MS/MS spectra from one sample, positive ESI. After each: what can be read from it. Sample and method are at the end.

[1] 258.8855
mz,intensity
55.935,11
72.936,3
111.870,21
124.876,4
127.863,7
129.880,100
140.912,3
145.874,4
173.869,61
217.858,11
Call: Likely inorganic or metal-containing ion. Retention 4786 s.

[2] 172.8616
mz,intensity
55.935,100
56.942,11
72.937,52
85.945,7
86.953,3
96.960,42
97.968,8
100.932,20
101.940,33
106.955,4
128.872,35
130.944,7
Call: Likely inorganic or metal-containing ion. Retention 4806 s.

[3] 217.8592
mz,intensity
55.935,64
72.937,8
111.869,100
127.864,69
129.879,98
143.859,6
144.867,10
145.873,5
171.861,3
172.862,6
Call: Likely inorganic or metal-containing ion. Retention 4794 s.

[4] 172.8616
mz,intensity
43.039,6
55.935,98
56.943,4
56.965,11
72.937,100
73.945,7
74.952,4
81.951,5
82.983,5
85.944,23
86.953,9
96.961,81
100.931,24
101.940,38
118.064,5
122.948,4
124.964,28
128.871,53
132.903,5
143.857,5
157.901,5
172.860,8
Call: Likely inorganic or metal-containing ion. Retention 4766 s.

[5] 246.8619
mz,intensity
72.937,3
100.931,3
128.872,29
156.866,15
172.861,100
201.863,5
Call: Likely inorganic or metal-containing ion. Retention 4790 s.

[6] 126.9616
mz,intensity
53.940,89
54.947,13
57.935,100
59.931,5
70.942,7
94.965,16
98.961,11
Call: Likely inorganic or metal-containing ion. Retention 4771 s.

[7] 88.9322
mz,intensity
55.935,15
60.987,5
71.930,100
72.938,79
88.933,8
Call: Likely inorganic or metal-containing ion. Retention 4778 s.

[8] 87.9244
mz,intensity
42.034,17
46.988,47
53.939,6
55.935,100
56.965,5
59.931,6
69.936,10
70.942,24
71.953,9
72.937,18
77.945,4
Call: Likely inorganic or metal-containing ion. Retention 4789 s.

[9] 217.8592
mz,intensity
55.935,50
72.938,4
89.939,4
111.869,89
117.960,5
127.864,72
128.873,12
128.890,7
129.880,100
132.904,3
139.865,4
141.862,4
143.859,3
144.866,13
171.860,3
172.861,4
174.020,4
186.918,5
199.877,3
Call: Likely inorganic or metal-containing ion. Retention 4759 s.

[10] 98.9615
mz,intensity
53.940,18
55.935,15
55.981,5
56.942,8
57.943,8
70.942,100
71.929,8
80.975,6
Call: Likely inorganic or metal-containing ion. Retention 4749 s.

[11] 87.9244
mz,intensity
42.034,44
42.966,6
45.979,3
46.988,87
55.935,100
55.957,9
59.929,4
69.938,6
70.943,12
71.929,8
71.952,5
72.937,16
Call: Likely inorganic or metal-containing ion. Retention 4757 s.

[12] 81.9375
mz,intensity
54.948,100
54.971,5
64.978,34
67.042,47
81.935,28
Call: Likely inorganic or metal-containing ion. Retention 4753 s.

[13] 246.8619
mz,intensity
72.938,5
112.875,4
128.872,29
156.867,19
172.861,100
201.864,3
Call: Likely inorganic or metal-containing ion. Retention 4755 s.

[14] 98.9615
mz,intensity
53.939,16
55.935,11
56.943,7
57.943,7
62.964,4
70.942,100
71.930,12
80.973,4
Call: Likely inorganic or metal-containing ion. Retention 4782 s.

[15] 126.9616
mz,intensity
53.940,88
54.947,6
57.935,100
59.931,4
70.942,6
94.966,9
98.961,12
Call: Likely inorganic or metal-containing ion. Retention 4738 s.

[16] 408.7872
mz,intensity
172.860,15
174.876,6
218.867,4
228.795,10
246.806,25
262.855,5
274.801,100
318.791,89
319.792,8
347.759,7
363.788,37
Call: Likely inorganic or metal-containing ion. Retention 4807 s.

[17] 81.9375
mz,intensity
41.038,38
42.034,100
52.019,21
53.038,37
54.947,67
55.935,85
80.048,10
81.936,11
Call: No confident match or formula. Retention 4788 s.

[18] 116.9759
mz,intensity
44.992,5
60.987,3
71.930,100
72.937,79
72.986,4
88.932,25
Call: Likely inorganic or metal-containing ion. Retention 4744 s.

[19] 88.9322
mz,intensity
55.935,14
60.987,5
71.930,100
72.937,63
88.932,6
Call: Likely inorganic or metal-containing ion. Retention 4812 s.

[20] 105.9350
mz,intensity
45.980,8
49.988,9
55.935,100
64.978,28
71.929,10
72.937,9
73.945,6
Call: Likely inorganic or metal-containing ion. Retention 4782 s.

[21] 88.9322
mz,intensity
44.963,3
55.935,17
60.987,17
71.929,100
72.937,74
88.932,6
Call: Likely inorganic or metal-containing ion. Retention 4745 s.

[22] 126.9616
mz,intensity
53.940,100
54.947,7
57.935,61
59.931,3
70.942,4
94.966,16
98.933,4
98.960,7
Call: Likely inorganic or metal-containing ion. Retention 4799 s.

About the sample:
Organism: Homo sapiens
Instrument: 6545 Q-TOF LC/MS
Title: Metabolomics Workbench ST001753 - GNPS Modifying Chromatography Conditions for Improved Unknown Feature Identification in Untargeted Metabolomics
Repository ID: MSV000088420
